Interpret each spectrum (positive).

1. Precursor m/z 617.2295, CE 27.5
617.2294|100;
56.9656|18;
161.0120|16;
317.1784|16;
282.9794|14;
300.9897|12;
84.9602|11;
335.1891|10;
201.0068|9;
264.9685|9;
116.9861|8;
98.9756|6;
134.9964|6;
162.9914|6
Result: No annotation.

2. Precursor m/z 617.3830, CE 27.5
147.0439|100 = C9H7O2+;
435.3254|29 = C30H43O2+ (loss of C9H10O4);
201.1636|23 = C15H21+;
165.0545|23 = C9H9O3+;
119.0493|22 = C8H7O+;
95.0860|21 = C7H11+;
119.0856|20 = C9H11+;
107.0858|19 = C8H11+;
389.3198|18 = C29H41+;
145.1010|17 = C11H13+;
91.0547|17 = C7H7+;
133.1012|16 = C10H13+;
407.3310|16 = C29H43O+;
121.1013|15 = C9H13+
Result: Ion C39H53O6+, likely [M+H]+ of C39H52O6; structure open.

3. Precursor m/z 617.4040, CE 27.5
291.1951|100 = C18H27O3+;
81.0705|64 = C6H9+;
273.1847|32 = C18H25O2+;
79.0548|27 = C6H7+;
109.0651|25 = C7H9O+;
119.0856|22 = C9H11+;
67.0550|17 = C5H7+;
55.0550|16 = C4H7+;
91.0547|16 = C7H7+;
93.0704|15 = C7H9+;
95.0496|13 = C6H7O+;
105.0702|12 = C8H9+;
147.0803|11 = C10H11O+;
145.1009|11 = C11H13+
Result: Tentative composition C36H57O8+.

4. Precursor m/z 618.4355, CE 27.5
291.1949|100 = C18H27O3+;
275.2002|76 = C18H27O2+;
293.2107|74 = C18H29O3+;
95.0496|44 = C6H7O+;
55.0550|34 = C4H7+;
91.0547|34 = C7H7+;
83.0860|34 = C6H11+;
163.1117|33 = C11H15O+;
105.0702|32 = C8H9+;
81.0704|30 = C6H9+;
67.0550|29 = C5H7+;
223.1327|29 = C13H19O3+;
149.0963|28 = C10H13O+;
119.0856|28 = C9H11+
Result: Ion C36H60NO7+, likely [M+NH4]+ of C36H56O7; structure open.

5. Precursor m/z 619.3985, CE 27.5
147.0440|100 = C9H7O2+;
437.3414|44 = C30H45O2+ (loss of C9H10O4);
95.0860|34 = C7H11+;
203.1795|32 = C15H23+;
119.0857|31 = C9H11+;
121.1013|27 = C9H13+;
107.0857|25 = C8H11+;
119.0493|25 = C8H7O+;
133.1013|23 = C10H13+;
165.0549|22 = C9H9O3+;
189.1636|21 = C14H21+;
81.0705|20 = C6H9+;
105.0703|20 = C8H9+;
147.1167|19 = C11H15+
Result: Tentatively 3-O-cis-Coumaroylmaslinic acid, CC1(C)CCC2(C(=O)O)CCC3(C)C(=CCC4C5(C)CC(O)C(OC(=O)C=Cc6ccc(O)cc6)C(C)(C)C5CCC43C)C2C1 or a related isomer (C39H54O6, [M+H]+). Likely class: Prenol lipids.
Candidates for C39H54O6 [M+H]+, with the chance of each: 3-O-cis-Coumaroylmaslinic acid, CC1(C)CCC2(C(=O)O)CCC3(C)C(=CCC4C5(C)CC(O)C(OC(=O)C=Cc6ccc(O)cc6)C(C)(C)C5CCC43C)C2C1 0.12; CC1CCC2(C(=O)O)CCC3(C)C(=CCC4C5(C)CC(O)C(OC(=O)C=Cc6ccc(O)cc6)C(C)(C)C5CCC43C)C2C1C 0.07; coumaroylhederagenin, CC1(C)CCC2(C(=O)O)CCC3(C)C(=CCC4C5(C)CCC(O)C(C)(COC(=O)C=Cc6ccc(O)cc6)C5CCC43C)C2C1 0.03; none of these 0.78

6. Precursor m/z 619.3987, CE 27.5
147.0439|100 = C9H7O2+;
119.0492|22 = C8H7O+;
133.1011|21 = C10H13+;
95.0860|19 = C7H11+;
119.0856|17 = C9H11+;
109.1015|17 = C8H13+;
165.0547|16 = C9H9O3+;
107.0858|16 = C8H11+;
121.1013|16 = C9H13+;
203.1795|15 = C15H23+;
409.3462|14 = C29H45O+;
147.1166|13 = C11H15+;
189.1637|12 = C14H21+;
91.0547|11 = C7H7+
Result: Tentatively 3-O-cis-Coumaroylmaslinic acid, CC1(C)CCC2(C(=O)O)CCC3(C)C(=CCC4C5(C)CC(O)C(OC(=O)C=Cc6ccc(O)cc6)C(C)(C)C5CCC43C)C2C1 or a related isomer (C39H54O6, [M+H]+). Likely class: Prenol lipids.
Candidates for C39H54O6 [M+H]+, with the chance of each: 3-O-cis-Coumaroylmaslinic acid, CC1(C)CCC2(C(=O)O)CCC3(C)C(=CCC4C5(C)CC(O)C(OC(=O)C=Cc6ccc(O)cc6)C(C)(C)C5CCC43C)C2C1 0.12; CC1CCC2(C(=O)O)CCC3(C)C(=CCC4C5(C)CC(O)C(OC(=O)C=Cc6ccc(O)cc6)C(C)(C)C5CCC43C)C2C1C 0.07; coumaroylhederagenin, CC1(C)CCC2(C(=O)O)CCC3(C)C(=CCC4C5(C)CCC(O)C(C)(COC(=O)C=Cc6ccc(O)cc6)C5CCC43C)C2C1 0.03; none of these 0.78

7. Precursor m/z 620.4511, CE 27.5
291.1951|100 = C18H27O3+;
81.0705|86 = C6H9+;
79.0549|50 = C6H7+;
93.0703|47 = C7H9+;
91.0548|41 = C7H7+;
119.0858|39 = C9H11+;
105.0704|39 = C8H9+;
67.0549|38 = C5H7+;
189.1123|33 = C9H17O4+;
259.2049|33 = C18H27O+;
55.0551|30 = C4H7+;
273.1835|29;
97.1015|28 = C7H13+;
133.1010|26 = C10H13+
Result: Ion C36H62NO7+, likely [M+NH4]+ of C36H58O7; structure open.

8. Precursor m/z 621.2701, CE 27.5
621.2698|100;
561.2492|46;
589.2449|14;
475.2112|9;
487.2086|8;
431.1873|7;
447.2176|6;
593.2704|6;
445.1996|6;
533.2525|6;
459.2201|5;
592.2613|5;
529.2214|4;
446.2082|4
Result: Precursor loses CH4O to 589.2449, C2H4O2 to 561.2492.

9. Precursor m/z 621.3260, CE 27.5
81.0340|100 = C5H5O+;
621.3255|77 = C33H49O11+ (precursor);
211.1324|45 = C12H19O3+;
95.0495|38 = C6H7O+;
91.0546|38 = C7H7+;
193.1222|35 = C12H17O2+;
81.0704|33 = C6H9+;
79.0548|32 = C6H7+;
67.0549|27 = C5H7+;
105.0702|27 = C8H9+;
119.0856|24 = C9H11+;
109.0286|23 = C6H5O2+;
85.0289|23 = C4H5O2+;
83.0861|20 = C6H11+
Result: Tentative composition C33H49O11+.

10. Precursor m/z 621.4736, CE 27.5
81.0704|100 = C6H9+;
291.1952|83 = C18H27O3+;
313.2733|60 = C19H37O3+;
621.4749|49 = C37H65O7+ (precursor);
67.0549|43 = C5H7+;
95.0859|41 = C7H11+;
57.0707|38 = C4H9+;
79.0548|35 = C6H7+;
93.0703|34 = C7H9+;
365.2315|33 = C21H33O5+;
55.0551|32 = C4H7+;
273.1847|27 = C18H25O2+;
189.1121|27 = C9H17O4+;
603.4621|26 = C37H63O6+ (loss of H2O)
Result: Tentatively CCCCCCCCCCCCCCCC(=O)OCC(CO)OC(=O)CC=CCC1C(O)CC(O)C1C=CC(O)CCCCC or a related isomer (C37H66O8, [M+H-H2O]+).
Candidates for C37H66O8 [M+H-H2O]+, with the chance of each: CCCCCCCCCCCCCCCC(=O)OCC(CO)OC(=O)CC=CCC1C(O)CC(O)C1C=CC(O)CCCCC 0.10; CCCCCCCCCCCCCCCC(=O)OC(CO)COC(=O)CC=CCC1C(O)CC(O)C1C=CC(O)CCCCC 0.07; CCCCCCCCCCCCCCCC(=O)OCC(O)COC(=O)CC=CCC1C(O)CC(O)C1C=CC(O)CCCCC 0.06; none of these 0.77

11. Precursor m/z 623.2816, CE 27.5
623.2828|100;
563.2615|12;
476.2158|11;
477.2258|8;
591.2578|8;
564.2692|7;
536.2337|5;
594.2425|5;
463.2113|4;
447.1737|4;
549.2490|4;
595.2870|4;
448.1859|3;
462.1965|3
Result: Precursor loses CO to 595.2870, CH4O to 591.2578, C2H4O2 to 563.2615, C6H10O4 to 477.2258.

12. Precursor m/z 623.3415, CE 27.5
81.0341|100 = C5H5O+;
623.3416|98 = C33H51O11+ (precursor);
81.0704|71 = C6H9+;
67.0550|56 = C5H7+;
211.1323|52 = C12H19O3+;
79.0548|49 = C6H7+;
93.0703|49 = C7H9+;
91.0547|47 = C7H7+;
105.0701|35 = C8H9+;
461.2893|32 = C27H41O6+ (loss of C6H10O5);
193.1221|31 = C12H17O2+;
95.0496|30 = C6H7O+;
55.0550|28 = C4H7+;
83.0497|27 = C5H7O+
Result: Tentative composition C33H51O11+.

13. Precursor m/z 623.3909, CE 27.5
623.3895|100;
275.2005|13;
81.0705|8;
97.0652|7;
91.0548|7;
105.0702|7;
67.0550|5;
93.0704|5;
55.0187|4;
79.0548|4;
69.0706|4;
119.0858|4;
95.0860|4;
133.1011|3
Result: By mass alone: 133.1011 C10H13+, 119.0858 C9H11+, 105.0702 C8H9+, 97.0652 C6H9O+, 95.0860 C7H11+, 93.0704 C7H9+, 91.0548 C7H7+, 79.0548 C6H7+. Possible markers: 91.0548 (benzyl or tropylium).

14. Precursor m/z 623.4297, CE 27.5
623.4299|100 = C39H59O6+ (precursor);
81.0704|61 = C6H9+;
67.0549|46 = C5H7+;
95.0496|39 = C6H7O+;
105.0701|37 = C8H9+;
109.0650|37 = C7H9O+;
91.0547|37 = C7H7+;
79.0548|36 = C6H7+;
93.0703|31 = C7H9+;
291.1950|24 = C18H27O3+;
131.0855|24 = C10H11+;
95.0860|23 = C7H11+;
119.0857|22 = C9H11+;
107.0858|20 = C8H11+
Result: Tentative composition C39H59O6+.

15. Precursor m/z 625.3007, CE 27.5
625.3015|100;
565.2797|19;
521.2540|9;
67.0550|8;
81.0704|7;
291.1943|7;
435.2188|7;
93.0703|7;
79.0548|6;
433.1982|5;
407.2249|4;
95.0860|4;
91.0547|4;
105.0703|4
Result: Precursor loses C2H4O2 to 565.2797. By mass alone: 105.0703 C8H9+, 95.0860 C7H11+, 93.0703 C7H9+, 91.0547 C7H7+, 81.0704 C6H9+, 79.0548 C6H7+. Possible markers: 91.0547 (benzyl or tropylium).

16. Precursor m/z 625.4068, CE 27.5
625.4048|100 = C36H58NaO7+ (precursor);
81.0705|3 = C6H9+;
333.2028|3 = C18H30NaO4+;
67.0549|3 = C5H7+;
607.2800|2;
79.0549|2 = C6H7+;
91.0547|2 = C7H7+;
93.0703|2 = C7H9+;
55.0550|2 = C4H7+;
95.0860|2 = C7H11+;
105.0702|2 = C8H9+;
565.2700|2;
107.0860|1 = C8H11+;
133.1013|1 = C10H13+
Result: Tentative composition C36H58NaO7+.

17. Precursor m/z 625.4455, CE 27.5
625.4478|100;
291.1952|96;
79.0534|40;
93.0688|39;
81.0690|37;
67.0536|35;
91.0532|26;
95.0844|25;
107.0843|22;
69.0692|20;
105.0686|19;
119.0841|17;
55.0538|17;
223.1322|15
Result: By mass alone: 55.0538 C4H7+.

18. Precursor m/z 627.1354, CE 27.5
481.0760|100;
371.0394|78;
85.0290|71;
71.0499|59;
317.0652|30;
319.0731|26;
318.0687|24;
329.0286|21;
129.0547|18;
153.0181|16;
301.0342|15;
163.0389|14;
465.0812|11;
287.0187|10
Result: By mass alone: 129.0547 C6H9O3+, 85.0290 C4H5O2+.

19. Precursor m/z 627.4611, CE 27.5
81.0704|100 = C6H9+;
67.0549|87 = C5H7+;
627.4611|72 = C39H63O6+ (precursor);
93.0703|67 = C7H9+;
275.2002|66 = C18H27O2+;
79.0548|64 = C6H7+;
95.0860|58 = C7H11+;
91.0547|53 = C7H7+;
105.0701|51 = C8H9+;
609.4500|51 = C39H61O5+ (loss of H2O);
119.0857|42 = C9H11+;
335.2578|39 = C21H35O3+;
107.0858|37 = C8H11+;
55.0550|32 = C4H7+
Result: Tentative composition C39H63O6+.

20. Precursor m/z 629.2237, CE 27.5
569.2024|100 = C31H29N4O7+ (loss of C2H4O2);
629.2213|96 = C33H33N4O9+ (precursor);
541.2083|45 = C30H29N4O6+ (loss of C3H4O3);
441.1929|42 = C26H25N4O3+ (loss of C7H8O6);
597.1963|31 = C32H29N4O8+ (loss of CH4O);
467.1719|27 = C27H23N4O4+ (loss of C6H10O5);
468.1789|22;
453.1534|22;
439.1360|22;
601.2289|16 = C32H33N4O8+ (loss of CO);
496.1717|15 = C25H26N3O8+ (loss of C8H7NO);
425.1622|15;
469.1877|13 = C27H25N4O4+ (loss of C6H8O5);
481.1469|11 = C24H23N3O8+•
Result: Tentative composition C33H33N4O9+.

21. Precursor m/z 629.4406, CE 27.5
191.1792|100 = C14H23+;
95.0859|41 = C7H11+;
69.0342|36 = C4H5O+;
121.1013|35 = C9H13+;
423.3613|29 = C30H47O+;
109.1014|26 = C8H13+;
107.0859|23 = C8H11+;
129.0546|19 = C6H9O3+;
135.1166|16 = C10H15+;
81.0704|14 = C6H9+;
119.0857|14 = C9H11+;
189.0753|13 = C8H13O5+;
67.0550|13 = C5H7+;
327.2673|12 = C23H35O+
Result: Tentative composition C38H61O7+. Likely class: Prenol lipids.

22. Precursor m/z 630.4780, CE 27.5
89.0602|100 = C4H9O2+;
133.0859|56 = C6H13O3+;
57.0707|35 = C4H9+;
71.0862|29 = C5H11+;
489.3561|22;
177.1121|21 = C8H17O4+;
85.1017|21 = C6H13+;
67.0549|16 = C5H7+;
243.2314|11 = C15H31O2+;
613.4502|11;
109.1014|10 = C8H13+;
117.0914|9 = C6H13O2+;
87.0447|8 = C4H7O2+;
81.0705|8 = C6H9+
Result: Tentatively CCCCCCCCCCCOCCOCCOCCOCCOCCOCCOCCOCCOCCOCCO or a related isomer (C31H64O11, [M+NH4]+). Likely class: Organooxygen compounds.
Candidates for C31H64O11 [M+NH4]+, with the chance of each: CCCCCCCCCCCOCCOCCOCCOCCOCCOCCOCCOCCOCCOCCO 0.57; none of these 0.43

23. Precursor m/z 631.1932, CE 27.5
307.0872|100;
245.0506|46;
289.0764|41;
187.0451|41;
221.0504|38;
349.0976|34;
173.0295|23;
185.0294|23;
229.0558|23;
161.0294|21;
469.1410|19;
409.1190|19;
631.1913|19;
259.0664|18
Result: Precursor loses C6H10O5 to 469.1410, C12H20O10 to 307.0872.

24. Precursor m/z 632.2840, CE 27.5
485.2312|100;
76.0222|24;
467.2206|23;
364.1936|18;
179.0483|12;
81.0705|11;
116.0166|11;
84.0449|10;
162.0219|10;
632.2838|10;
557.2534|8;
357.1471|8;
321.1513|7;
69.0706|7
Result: By mass alone: 84.0449 C4H6NO+, 81.0705 C6H9+.

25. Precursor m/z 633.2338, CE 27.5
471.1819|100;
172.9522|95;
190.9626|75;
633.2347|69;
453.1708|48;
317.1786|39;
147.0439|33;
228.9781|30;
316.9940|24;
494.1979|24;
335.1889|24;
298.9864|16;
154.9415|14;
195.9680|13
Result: Precursor loses C6H10O5 to 471.1819, C6H12O6 to 453.1708.

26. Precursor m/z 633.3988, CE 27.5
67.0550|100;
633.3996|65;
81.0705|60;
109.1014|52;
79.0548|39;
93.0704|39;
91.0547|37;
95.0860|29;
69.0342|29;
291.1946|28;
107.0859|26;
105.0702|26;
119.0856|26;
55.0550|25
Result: By mass alone: 119.0856 C9H11+, 109.1014 C8H13+, 107.0859 C8H11+, 105.0702 C8H9+, 95.0860 C7H11+, 93.0704 C7H9+, 91.0547 C7H7+, 81.0705 C6H9+, 79.0548 C6H7+. Possible markers: 91.0547 (benzyl or tropylium).

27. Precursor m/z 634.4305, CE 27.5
291.1951|100 = C18H27O3+;
81.0705|32 = C6H9+;
273.1847|27 = C18H25O2+;
79.0549|19 = C6H7+;
119.0858|16 = C9H11+;
93.0704|16 = C7H9+;
67.0550|15 = C5H7+;
55.0550|15 = C4H7+;
97.1016|12 = C7H13+;
91.0547|12 = C7H7+;
145.1013|11 = C11H13+;
95.0496|10 = C6H7O+;
147.0806|9 = C10H11O+;
105.0702|9 = C8H9+
Result: Ion C36H60NO8+, likely [M+NH4]+ of C36H56O8; structure open.

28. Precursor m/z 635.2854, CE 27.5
635.2854|100 = C37H39N4O6+ (precursor);
607.2899|25 = C36H39N4O5+ (loss of CO);
547.2706|18 = C34H35N4O3+ (loss of C3H4O3);
606.2822|14 = C36H38N4O5+•;
445.2006|11 = C28H29O5+ (loss of C9H10N4O);
460.2246|9;
459.2185|9;
431.1798|7 = C34H23+;
461.2346|7 = C30H29N4O+ (loss of C7H10O5);
433.2394|5 = C29H29N4+;
519.2427|5;
591.2570|4;
447.2180|4;
430.1794|4 = C30H24NO2+
Result: Ion C37H39N4O6+, likely [M+H]+ of C37H38N4O6; structure open.

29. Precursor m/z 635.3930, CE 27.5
163.0389|100 = C9H7O3+;
147.0440|51 = C9H7O2+;
437.3413|42 = C30H45O2+ (loss of C9H10O5);
95.0860|38 = C7H11+;
300.1357|34 = C18H20O4+•;
119.0856|32 = C9H11+;
107.0858|31 = C8H11+;
203.1796|30 = C15H23+;
189.1635|29 = C14H21+;
202.1587|27;
81.0705|25 = C6H9+;
121.1013|25 = C9H13+;
133.1011|24 = C10H13+;
181.0493|24 = C9H9O4+
Result: Tentatively CC1(C)CCC2(C(=O)O)CCC3(C)C(=CCC4C5(C)CC(O)C(OC(=O)C=Cc6ccc(O)c(O)c6)C(C)(C)C5CCC43C)C2C1 or a related isomer (C39H54O7, [M+H]+).
Candidates for C39H54O7 [M+H]+, with the chance of each: 2-O-caffeoyl maslinic acid, CC1(C)CCC2(C(=O)O)CCC3(C)C(=CCC4C5(C)CC(OC(=O)C=Cc6ccc(O)c(O)c6)C(O)C(C)(C)C5CCC43C)C2C1 0.08; CC1(C)CCC2(C(=O)O)CCC3(C)C(=CCC4C5(C)CC(O)C(OC(=O)C=Cc6ccc(O)c(O)c6)C(C)(C)C5CCC43C)C2C1 0.03; none of these 0.89
